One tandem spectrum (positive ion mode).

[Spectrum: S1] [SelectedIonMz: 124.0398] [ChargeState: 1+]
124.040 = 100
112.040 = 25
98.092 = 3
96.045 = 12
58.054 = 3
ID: Precursor loses CO to 96.045. Tentative composition C6H6NO2+. Retention time: 3.1 min.

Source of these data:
Species: Mus musculus
Mass spectrometer: Q Exactive
Preparation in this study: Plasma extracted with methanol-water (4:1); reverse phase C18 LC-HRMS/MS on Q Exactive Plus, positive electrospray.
Material: blood plasma
Extract: methanol-water (4:1)
Strain: C57Bl/6j
Health: healthy
Method: C18 positive, Q Exactive Plus
Treatment: prebiotic
Data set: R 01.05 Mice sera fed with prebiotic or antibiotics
